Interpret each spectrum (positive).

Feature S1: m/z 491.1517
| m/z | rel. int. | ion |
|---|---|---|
| 129.0521 | 12 | C4H10NaO3+ |
| 149.0231 | 43 | C8H5O3+ |
| 193.0494 | 40 | C10H9O4+ |
| 227.0525 | 100 | C8H12NaO6+ |
| 228.0553 | 7 |  |
| 277.0682 | 7 | C12H14NaO6+ |
| 281.1018 | 31 | C14H17O6+ |
| 325.1256 | 19 | C14H22NaO7+ (loss of C8H6O4) |
| 341.0649 | 15 |  |
| 359.0757 | 8 |  |
| 375.0690 | 8 |  |
| 375.1400 | 4 | C18H24NaO7+ (loss of C4H4O4) |
| 385.0918 | 16 | C20H17O8+ (loss of C2H11NaO3) |
| 393.1522 | 23 | C20H25O8+ (loss of C2H3NaO3) |
| 394.1560 | 2 |  |
| 429.1175 | 11 |  |
| 473.1425 | 4 |  |
| 491.1575 | 34 |  |
-> C22H28NaO11+; most likely C22H28O11 as [M+Na]+. No structure assigned. This ion alone may not settle the call. Estimated probability 0.79. RT 11.7 min.

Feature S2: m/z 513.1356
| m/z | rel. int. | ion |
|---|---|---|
| 113.0594 | 3 | C6H9O2+ |
| 121.0645 | 2 | C8H9O+ |
| 125.8354 | 2 |  |
| 135.0803 | 3 | C9H11O+ |
| 147.0802 | 3 | C10H11O+ |
| 149.0234 | 5 | C8H5O3+ |
| 171.0059 | 5 |  |
| 193.0494 | 4 | C10H9O4+ |
| 215.9652 | 2 |  |
| 221.8308 | 2 |  |
| 232.8542 | 2 |  |
| 236.1499 | 4 |  |
| 277.0668 | 4 | C12H14NaO6+ |
| 347.1099 | 4 | C16H20NaO7+ (loss of C8H6O4) |
| 367.1352 | 4 |  |
| 451.4012 | 2 |  |
| 459.2658 | 3 |  |
| 513.1356 | 100 | precursor |
-> Tentative composition C24H26NaO11+. Estimated probability 0.80. RT 11.8 min.

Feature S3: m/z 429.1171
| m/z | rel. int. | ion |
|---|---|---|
| 102.0547 | 19 |  |
| 135.0802 | 19 | C9H11O+ |
| 145.1009 | 3 |  |
| 147.0802 | 4 |  |
| 149.0231 | 100 | C8H5O3+ |
| 161.0959 | 6 | C11H13O+ |
| 173.0958 | 17 | C12H13O+ |
| 175.0387 | 10 | C10H7O3+ |
| 193.0493 | 50 | C10H9O4+ |
| 219.0658 | 4 |  |
| 234.1122 | 55 |  |
| 237.0750 | 3 |  |
| 263.0903 | 3 |  |
| 341.0652 | 66 | C18H13O7+ (loss of C4H8O2) |
| 359.0757 | 37 | C18H15O8+ (loss of C4H6O) |
| 385.0913 | 62 | C20H17O8+ (loss of C2H4O) |
| 401.2092 | 3 |  |
| 429.1171 | 25 | precursor |
-> C22H21O9+; most likely C22H20O9 as [M+H]+. No structure assigned. Likely class: Carboxylic acids and derivatives. Estimated probability 0.83. RT 11.8 min.
Structure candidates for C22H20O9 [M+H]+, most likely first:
O=C1OCCOCCOC(=O)c2cccc(c2)C(=O)OCCOC(=O)c2cccc1c2 0.27
O=C1OCCOCCOC(=O)c2ccc(cc2)C(=O)OCCOC(=O)c2ccc1cc2 0.27
none of these 0.46

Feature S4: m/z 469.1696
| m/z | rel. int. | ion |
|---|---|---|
| 99.0074 | 32 | C4H3O3+ |
| 123.0799 | 4 |  |
| 133.0281 | 6 | C8H5O2+ |
| 135.0799 | 4 |  |
| 149.0232 | 72 | C8H5O3+ |
| 151.0760 | 3 |  |
| 157.0493 | 42 | C7H9O4+ |
| 159.0650 | 18 | C7H11O4+ |
| 160.0677 | 10 |  |
| 187.1113 | 4 |  |
| 189.0543 | 44 | C11H9O3+ |
| 193.0493 | 100 | C10H9O4+ |
| 197.1328 | 3 |  |
| 207.0650 | 30 | C11H11O4+ |
| 233.0804 | 13 | C13H13O4+ |
| 255.0859 | 44 | C12H15O6+ |
| 295.1172 | 53 | C15H19O6+ (loss of C7H10O5) |
| 407.1342 | 10 |  |
-> C22H29O11+; most likely C22H28O11 as [M+H]+. No structure assigned. Estimated probability 0.84. RT 11.9 min.

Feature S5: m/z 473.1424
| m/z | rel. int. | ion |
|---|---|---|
| 149.0232 | 100 | C8H5O3+ |
| 150.0264 | 5 |  |
| 175.0388 | 19 | C10H7O3+ |
| 193.0493 | 71 | C10H9O4+ |
| 194.0528 | 5 |  |
| 219.0650 | 5 | C12H11O4+ |
| 263.0916 | 4 | C14H15O5+ |
| 341.0653 | 66 | C18H13O7+ (loss of C6H12O3) |
| 342.0683 | 8 |  |
| 353.1207 | 4 |  |
| 359.0759 | 46 | C18H15O8+ (loss of C6H10O2) |
| 360.0793 | 6 |  |
| 385.0915 | 88 | C20H17O8+ (loss of C4H8O2) |
| 386.0947 | 13 |  |
| 413.1421 | 5 |  |
| 429.1175 | 41 | C22H21O9+ (loss of C2H4O) |
| 430.1207 | 6 |  |
| 473.1430 | 15 | precursor |
-> Tentatively O=C1OCCOCCOC(=O)c2cccc(c2)C(=O)OCCOCCOC(=O)c2cccc1c2 or a related isomer (C24H24O10, [M+H]+). Likely class: Carboxylic acids and derivatives. Estimated probability 0.52. RT 11.9 min.
Structure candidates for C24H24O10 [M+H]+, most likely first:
O=C1OCCOCCOC(=O)c2ccc(cc2)C(=O)OCCOCCOC(=O)c2ccc1cc2 0.30
O=C1OCCOCCOC(=O)c2cccc(c2)C(=O)OCCOCCOC(=O)c2cccc1c2 0.10
O=C1OCCOCCOC(=O)c2ccccc2C(=O)OCCOCCOC(=O)c2ccccc21 0.05
none of these 0.55

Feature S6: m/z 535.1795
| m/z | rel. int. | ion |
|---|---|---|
| 121.0642 | 7 | C8H9O+ |
| 129.0515 | 10 | C4H10NaO3+ |
| 137.0947 | 5 |  |
| 157.0484 | 7 | C7H9O4+ |
| 161.0950 | 6 | C11H13O+ |
| 192.1362 | 6 |  |
| 193.0482 | 10 | C10H9O4+ |
| 205.1211 | 5 | C13H17O2+ |
| 227.0522 | 100 | C8H12NaO6+ |
| 281.0995 | 7 | C12H18NaO6+ |
| 322.2516 | 15 |  |
| 325.1255 | 26 | C14H22NaO7+ |
| 375.1422 | 7 | C20H23O7+ (loss of C4H9NaO5) |
| 419.0948 | 20 | C18H20NaO10+ (loss of C6H12O2) |
| 473.3534 | 67 |  |
| 491.3609 | 10 |  |
| 498.3581 | 8 |  |
| 535.1760 | 40 | precursor |
-> Tentative composition C24H32NaO12+. Estimated probability 0.51. RT 12.0 min.

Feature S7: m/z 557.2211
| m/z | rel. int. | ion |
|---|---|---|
| 89.0594 | 8 | C4H9O2+ |
| 143.0335 | 6 | C6H7O4+ |
| 149.0231 | 26 | C8H5O3+ |
| 157.0491 | 3 |  |
| 189.0542 | 27 | C11H9O3+ |
| 193.0492 | 100 | C10H9O4+ |
| 207.0654 | 5 | C11H11O4+ |
| 227.0526 | 5 |  |
| 233.0802 | 16 | C13H13O4+ |
| 237.0754 | 5 | C12H13O5+ |
| 245.1022 | 4 |  |
| 251.0915 | 6 | C13H15O5+ |
| 255.0860 | 24 | C12H15O6+ |
| 281.1013 | 14 | C14H17O6+ |
| 295.1172 | 57 | C15H19O6+ |
| 309.1328 | 16 | C16H21O6+ |
| 379.1016 | 3 |  |
| 557.2283 | 4 |  |
-> C26H37O13+; most likely C26H36O13 as [M+H]+. No structure assigned. This ion alone may not settle the call. Estimated probability 0.75. RT 12.1 min.

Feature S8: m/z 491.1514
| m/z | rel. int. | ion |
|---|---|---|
| 107.0842 | 8 |  |
| 109.0643 | 9 | C7H9O+ |
| 119.0843 | 11 | C9H11+ |
| 123.0796 | 8 | C8H11O+ |
| 135.0793 | 12 | C9H11O+ |
| 145.1002 | 8 | C11H13+ |
| 149.0223 | 14 | C8H5O3+ |
| 151.0739 | 8 |  |
| 193.0503 | 21 |  |
| 217.1204 | 8 |  |
| 277.0659 | 12 |  |
| 281.1012 | 9 | C14H17O6+ |
| 375.0644 | 16 |  |
| 375.1418 | 32 | C20H23O7+ (loss of C2H5NaO4) |
| 385.0919 | 8 | C20H17O8+ (loss of C2H11NaO3) |
| 393.1490 | 15 |  |
| 455.2560 | 9 |  |
| 491.1516 | 100 | precursor |
-> Tentative composition C22H28NaO11+. A better scan would help confirm this. Estimated probability 0.72. RT 12.1 min.

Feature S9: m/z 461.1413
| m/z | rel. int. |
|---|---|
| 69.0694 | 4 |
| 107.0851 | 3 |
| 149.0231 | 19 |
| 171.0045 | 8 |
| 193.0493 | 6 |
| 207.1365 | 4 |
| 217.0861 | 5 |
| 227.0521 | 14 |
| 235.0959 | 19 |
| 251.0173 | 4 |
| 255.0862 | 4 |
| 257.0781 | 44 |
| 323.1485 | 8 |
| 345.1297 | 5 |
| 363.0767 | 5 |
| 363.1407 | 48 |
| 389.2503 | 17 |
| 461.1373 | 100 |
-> By mass alone: 107.0851 C8H11+, 69.0694 C5H9+. Ranked ion formulas (unconfirmed): C21H26NaO10+, score 0.19; C21H24F3O8+, score 0.13. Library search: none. RT 12.2 min.

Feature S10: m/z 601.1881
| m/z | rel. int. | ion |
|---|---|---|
| 89.9092 | 1 |  |
| 111.0801 | 1 | C7H11O+ |
| 113.0295 | 1 |  |
| 135.0795 | 1 | C9H11O+ |
| 149.0232 | 1 | C8H5O3+ |
| 193.0486 | 4 | C10H9O4+ |
| 215.1272 | 5 | C11H19O4+ |
| 277.0681 | 6 | C12H14NaO6+ |
| 295.1160 | 2 | C15H19O6+ |
| 332.2169 | 1 |  |
| 347.1094 | 7 | C16H20NaO7+ |
| 348.1126 | 2 |  |
| 363.2818 | 1 |  |
| 436.8781 | 1 |  |
| 513.1345 | 11 | C24H26NaO11+ (loss of C4H8O2) |
| 514.1364 | 2 |  |
| 589.7910 | 1 |  |
| 601.1879 | 100 | precursor |
-> C28H34NaO13+; most likely C28H34O13 as [M+Na]+. No structure assigned. Estimated probability 0.89. RT 12.2 min.
Structure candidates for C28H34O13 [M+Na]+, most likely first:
O=C(OCCOCCO)c1ccccc1C(=O)OCCOCCOC(=O)c1ccccc1C(=O)OCCOCCO 0.28
O=C(OCCOCCO)c1ccc(C(=O)OCCOCCOC(=O)c2ccc(C(=O)OCCOCCO)cc2)cc1 (in silico) 0.13
none of these 0.59

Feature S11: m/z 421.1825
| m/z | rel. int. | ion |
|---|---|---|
| 69.0696 | 3 | C5H9+ |
| 143.0340 | 2 | C6H7O4+ |
| 149.0232 | 20 | C8H5O3+ |
| 150.0263 | 1 |  |
| 189.0546 | 2 |  |
| 193.0494 | 41 | C10H9O4+ |
| 194.0533 | 3 |  |
| 207.0645 | 4 | C11H11O4+ |
| 217.0856 | 13 | C13H13O3+ |
| 218.0900 | 1 |  |
| 255.0844 | 2 |  |
| 261.1120 | 7 | C15H17O4+ (loss of C5H13NaO4) |
| 279.1225 | 2 |  |
| 305.0667 | 2 |  |
| 305.0992 | 37 | C14H18NaO6+ (loss of C6H12O2) |
| 306.1022 | 5 |  |
| 323.1481 | 1 |  |
| 421.1844 | 100 | precursor |
-> C20H30NaO8+; most likely C20H30O8 as [M+Na]+. No structure assigned. Likely class: Benzene and substituted derivatives. Estimated probability 0.85. RT 12.3 min.
Structure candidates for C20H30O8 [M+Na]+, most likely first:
bis[2-(2-ethoxyethoxy)ethyl] benzene-1,2-dicarboxylate, CCOCCOCCOC(=O)c1ccccc1C(=O)OCCOCCOCC 0.17
bis[2-(2-ethoxyethoxy)ethyl] benzene-1,3-dicarboxylate, CCOCCOCCOC(=O)c1cccc(C(=O)OCCOCCOCC)c1 0.09
bis[2-(2-ethoxyethoxy)ethyl] benzene-1,4-dicarboxylate, CCOCCOCCOC(=O)c1ccc(C(=O)OCCOCCOCC)cc1 0.08
bis[1-(1-ethoxyethoxy)ethyl] benzene-1,4-dicarboxylate, CCOC(C)OC(C)OC(=O)c1ccc(C(=O)OC(C)OC(C)OCC)cc1 0.05
bis[2,2-bis(hydroxymethyl)butyl] benzene-1,4-dicarboxylate, CCC(CO)(CO)COC(=O)c1ccc(C(=O)OCC(CC)(CO)CO)cc1 0.04
none of these 0.57

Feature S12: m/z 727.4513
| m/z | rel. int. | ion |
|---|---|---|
| 112.1120 | 5 | C7H14N+ |
| 128.1067 | 3 | C7H14NO+ |
| 194.1541 | 5 | C12H20NO+ |
| 212.1646 | 20 | C12H22NO2+ |
| 213.1680 | 3 |  |
| 362.2684 | 4 | C22H36NO3+ |
| 387.2639 | 3 | C23H35N2O3+ |
| 501.3315 | 7 | C29H45N2O5+ |
| 519.3425 | 6 | C29H47N2O6+ |
| 617.3776 | 3 | C34H53N2O8+ (loss of C7H10O) |
| 673.4222 | 6 |  |
| 674.4271 | 4 |  |
| 691.4310 | 18 | C41H59N2O7+ (loss of 2 H2O) |
| 692.4353 | 17 |  |
| 709.4417 | 50 | C41H61N2O8+ (loss of H2O) |
| 710.4440 | 37 |  |
| 711.4465 | 8 |  |
| 727.4524 | 100 | precursor |
-> C41H63N2O9+; most likely C41H62N2O9 as [M+H]+. No structure assigned. Estimated probability 0.72. RT 12.4 min.

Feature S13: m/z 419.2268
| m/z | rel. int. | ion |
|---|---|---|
| 107.0852 | 94 | C8H11+ |
| 109.0642 | 81 | C7H9O+ |
| 109.1008 | 56 | C8H13+ |
| 119.0851 | 85 | C9H11+ |
| 121.1005 | 56 | C9H13+ |
| 123.0806 | 57 | C8H11O+ |
| 135.0799 | 95 | C9H11O+ |
| 145.1013 | 60 | C11H13+ |
| 149.0235 | 89 | C8H5O3+ |
| 157.1013 | 58 | C12H13+ |
| 161.0951 | 80 | C11H13O+ |
| 163.1113 | 87 | C11H15O+ |
| 171.1163 | 89 | C13H15+ |
| 189.1279 | 54 |  |
| 193.0483 | 100 | C10H9O4+ |
| 303.0822 | 55 |  |
| 313.1759 | 55 |  |
| 383.1852 | 58 |  |
-> Tentative composition C20H35O9+. Estimated probability 0.61. RT 12.5 min.

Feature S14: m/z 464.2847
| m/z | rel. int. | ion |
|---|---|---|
| 129.0536 | 15 | C6H9O3+ |
| 147.0640 | 15 | C6H11O4+ |
| 151.0747 | 6 | C9H11O2+ |
| 159.0650 | 83 | C7H11O4+ |
| 187.1116 | 7 | C13H15O+ |
| 193.0488 | 8 | C10H9O4+ |
| 201.1119 | 100 | C10H17O4+ |
| 273.1689 | 24 | C14H25O5+ (loss of C8H17NO4) |
| 401.2171 | 10 | C20H33O8+ (loss of C2H9NO) |
-> C22H42NO9+; most likely C22H38O9 as [M+NH4]+. No structure assigned. Estimated probability 0.71. RT 12.6 min.

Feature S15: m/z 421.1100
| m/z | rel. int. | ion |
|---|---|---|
| 135.0790 | 4 |  |
| 143.0328 | 5 | C6H7O4+ |
| 145.1001 | 3 | C11H13+ |
| 149.0231 | 34 | C8H5O3+ |
| 149.0954 | 4 | C10H13O+ |
| 151.0740 | 3 | C9H11O2+ |
| 161.0947 | 3 | C11H13O+ |
| 175.0738 | 3 |  |
| 193.0492 | 54 | C10H9O4+ |
| 207.0638 | 6 | C11H11O4+ |
| 217.0855 | 14 | C13H13O3+ |
| 235.0589 | 3 | C12H11O5+ (loss of C6H11NaO5) |
| 255.0849 | 6 | C12H15O6+ (loss of C6H7NaO4) |
| 261.1115 | 9 | C15H17O4+ (loss of C3H5NaO6) |
| 279.1215 | 3 | C15H19O5+ (loss of C3H3NaO5) |
| 305.0639 | 16 | C15H13O7+ (loss of C3H9NaO3) |
| 323.1478 | 4 |  |
| 421.1077 | 100 | precursor |
-> C18H22NaO10+; most likely C18H22O10 as [M+Na]+. No structure assigned. This ion alone may not settle the call. Estimated probability 0.85. RT 12.6 min.

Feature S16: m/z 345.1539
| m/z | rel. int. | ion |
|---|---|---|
| 69.0332 | 100 | C4H5O+ |
| 87.0437 | 11 | C4H7O2+ |
| 93.0688 | 3 |  |
| 107.0846 | 3 |  |
| 145.1005 | 3 |  |
| 155.0700 | 8 | C8H11O3+ (loss of C8H14O5) |
| 177.1269 | 4 | C12H17O+ (loss of C4H8O7) |
| 239.1411 | 3 |  |
| 243.1365 | 4 |  |
| 271.1083 | 4 |  |
| 271.1669 | 3 |  |
| 281.1516 | 3 |  |
| 285.1466 | 5 |  |
| 295.1049 | 3 |  |
| 299.1606 | 4 |  |
| 299.1990 | 3 |  |
| 304.0344 | 4 |  |
| 327.1603 | 5 |  |
-> [M+H]+ of C16H24O8; best candidate, uncertain: CC1CC(=O)OC(C)CC(=O)OC(C)CC(=O)OC(C)CC(=O)O1. This ion alone may not settle the call. Estimated probability 0.64. RT 12.8 min.

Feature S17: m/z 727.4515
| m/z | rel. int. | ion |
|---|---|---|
| 212.1639 | 8 | C12H22NO2+ |
| 501.3286 | 4 | C26H47NO8+• |
| 519.3456 | 4 | C34H47O4+ |
| 673.4203 | 4 | C41H57N2O6+ (loss of 3 H2O) |
| 691.4340 | 15 |  |
| 692.4304 | 4 |  |
| 709.4420 | 43 | C41H61N2O8+ (loss of H2O) |
| 710.4417 | 8 |  |
| 727.4525 | 100 | precursor |
-> C41H63N2O9+; most likely C41H62N2O9 as [M+H]+. No structure assigned. Estimated probability 0.76. RT 12.9 min.

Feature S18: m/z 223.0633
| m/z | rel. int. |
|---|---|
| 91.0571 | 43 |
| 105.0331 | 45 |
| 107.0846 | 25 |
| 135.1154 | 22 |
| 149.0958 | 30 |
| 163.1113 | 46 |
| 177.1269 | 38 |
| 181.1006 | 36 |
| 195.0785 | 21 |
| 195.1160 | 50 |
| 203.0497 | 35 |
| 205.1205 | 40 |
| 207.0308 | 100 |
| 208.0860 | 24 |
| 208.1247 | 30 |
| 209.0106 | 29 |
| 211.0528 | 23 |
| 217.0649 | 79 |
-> No confident formula. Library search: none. RT 12.9 min.

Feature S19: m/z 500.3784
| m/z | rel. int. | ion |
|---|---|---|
| 57.0330 | 6 | C3H5O+ |
| 59.0489 | 100 | C3H7O+ |
| 99.0796 | 4 | C6H11O+ |
| 100.0753 | 17 |  |
| 115.0744 | 7 | C6H11O2+ |
| 117.0544 | 14 | C5H9O3+ |
| 117.0907 | 54 | C6H13O2+ |
| 149.0222 | 6 | C8H5O3+ |
| 175.1325 | 10 | C9H19O3+ |
| 193.0485 | 5 |  |
| 278.1502 | 5 |  |
| 483.4277 | 6 |  |
-> Likely PPG (8), CC(O)COC(C)COC(C)COC(C)COC(C)COC(C)COC(C)COC(C)CO (C24H50O9, [M+NH4]+). Likely class: Organooxygen compounds. Estimated probability 0.70. RT 12.9 min.
Structure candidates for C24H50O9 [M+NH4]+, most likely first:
PPG (8), CC(O)COC(C)COC(C)COC(C)COC(C)COC(C)COC(C)COC(C)CO 0.70
CC(O)COC(C)COC(C)COC(C)COCC(C)OCC(C)OCC(C)OCC(C)O 0.06
none of these 0.24

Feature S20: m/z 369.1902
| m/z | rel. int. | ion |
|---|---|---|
| 59.0498 | 2 |  |
| 149.0230 | 38 | C8H5O3+ |
| 167.0337 | 9 | C8H7O4+ |
| 189.0543 | 22 | C11H9O3+ (loss of C8H20O4) |
| 204.0845 | 3 |  |
| 207.0649 | 14 | C11H11O4+ (loss of C8H18O3) |
| 235.0957 | 2 |  |
| 253.1066 | 100 | C13H17O5+ (loss of C6H12O2) |
| 293.1379 | 99 | C16H21O5+ (loss of C3H8O2) |
| 306.1840 | 2 |  |
| 323.2000 | 2 |  |
-> C19H29O7+; most likely C19H28O7 as [M+H]+. No structure assigned. Estimated probability 0.83. RT 13.0 min.

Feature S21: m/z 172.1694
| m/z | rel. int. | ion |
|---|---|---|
| 60.0442 | 1 | C2H6NO+ (loss of C8H16) |
| 116.1068 | 12 | C6H14NO+ (*N(CCCC)C(C)=O) |
| 130.1589 | 11 | C8H20N+ (loss of C2H2O) |
| 172.1694 | 100 | precursor |
-> Likely N,N-Dibutylacetamide, CCCCN(CCCC)C(C)=O (C10H21NO, [M+H]+). Estimated probability 0.71. RT 13.0 min.
Structure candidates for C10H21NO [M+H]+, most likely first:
N,N-Dibutylacetamide, CCCCN(CCCC)C(C)=O 0.71
none of these 0.29

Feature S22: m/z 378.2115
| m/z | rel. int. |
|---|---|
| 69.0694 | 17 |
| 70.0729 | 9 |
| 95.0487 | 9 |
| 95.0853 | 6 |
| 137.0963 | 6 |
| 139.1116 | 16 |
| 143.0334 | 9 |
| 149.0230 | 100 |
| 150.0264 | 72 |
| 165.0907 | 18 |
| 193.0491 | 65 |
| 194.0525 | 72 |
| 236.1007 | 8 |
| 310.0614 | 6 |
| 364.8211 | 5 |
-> By mass alone: 165.0907 C10H13O2+, 143.0334 C6H7O4+, 139.1116 C9H15O+, 95.0853 C7H11+, 95.0487 C6H7O+, 69.0694 C5H9+. No confident formula. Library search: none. RT 13.1 min.

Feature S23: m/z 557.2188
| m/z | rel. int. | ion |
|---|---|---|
| 195.0624 | 45 | C8H12NaO4+ |
| 196.0658 | 3 |  |
| 213.0730 | 24 | C8H14NaO5+ |
| 281.0991 | 100 | C12H18NaO6+ |
| 282.1024 | 11 |  |
| 299.1096 | 45 | C12H20NaO7+ |
| 300.1132 | 5 |  |
| 367.1357 | 48 | C16H24NaO8+ (loss of C8H14O5) |
| 368.1389 | 7 |  |
| 385.1463 | 26 | C16H26NaO9+ (loss of C8H12O4) |
| 386.1492 | 4 |  |
| 453.1727 | 14 | C20H30NaO10+ (loss of C4H8O3) |
| 454.1753 | 2 |  |
| 471.1831 | 11 | C20H32NaO11+ (loss of C4H6O2) |
| 472.1865 | 2 |  |
| 557.2178 | 8 | precursor |
-> Likely CC(O)CC(=O)OC(C)CC(=O)OC(C)CC(=O)OC(C)CC(=O)OC(C)CC(=O)OC(C)CC(=O)O (C24H38O13, [M+Na]+). Estimated probability 0.79. RT 13.2 min.
Structure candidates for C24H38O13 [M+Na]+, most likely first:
CC(O)CC(=O)OC(C)CC(=O)OC(C)CC(=O)OC(C)CC(=O)OC(C)CC(=O)OC(C)CC(=O)O 0.79
none of these 0.21

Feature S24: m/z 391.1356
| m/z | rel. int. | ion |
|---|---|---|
| 107.0842 | 1 |  |
| 109.0999 | 1 |  |
| 119.0844 | 1 | C9H11+ |
| 133.0998 | 1 | C10H13+ |
| 149.0231 | 15 | C8H5O3+ |
| 149.0945 | 1 |  |
| 157.1000 | 1 | C12H13+ |
| 159.0633 | 1 | C5H12NaO4+ |
| 161.0945 | 1 |  |
| 167.0326 | 1 | C8H7O4+ |
| 177.0900 | 1 | C11H13O2+ |
| 225.1262 | 1 | C16H17O+ (loss of C2H7NaO7) |
| 267.1357 | 1 | C16H20NaO2+ (loss of C2H4O6) |
| 305.0627 | 7 | C13H14NaO7+ (loss of C5H10O) |
| 313.1756 | 1 |  |
| 327.1909 | 1 |  |
| 355.1892 | 1 |  |
| 391.1354 | 100 | precursor |
-> Tentative composition C18H24NaO8+. Estimated probability 0.90. RT 13.3 min.

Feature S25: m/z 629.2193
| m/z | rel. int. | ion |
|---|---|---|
| 100.0418 | 7 |  |
| 113.0962 | 6 | C7H13O+ |
| 148.9347 | 5 |  |
| 149.0226 | 9 | C8H5O3+ |
| 155.8628 | 5 |  |
| 193.0495 | 10 | C10H9O4+ |
| 277.0684 | 25 | C12H14NaO6+ |
| 295.1173 | 9 | C15H19O6+ |
| 365.1181 | 8 |  |
| 375.1389 | 31 |  |
| 437.1952 | 6 | C26H29O6+ (loss of C4H9NaO7) |
| 489.0098 | 6 |  |
| 514.9107 | 6 |  |
| 541.1675 | 11 |  |
| 629.2181 | 100 | precursor |
-> C30H38NaO13+; most likely C30H38O13 as [M+Na]+. No structure assigned. Estimated probability 0.95. RT 13.4 min.

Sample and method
Source given for the study: environmental samples
MS platform: Q Exactive
Preparation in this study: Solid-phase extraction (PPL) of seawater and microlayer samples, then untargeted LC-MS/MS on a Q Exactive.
Extract: solid-phase extraction (PPL)
Setting: seaspray mesocosm
Material: dissolved organic matter
Dataset: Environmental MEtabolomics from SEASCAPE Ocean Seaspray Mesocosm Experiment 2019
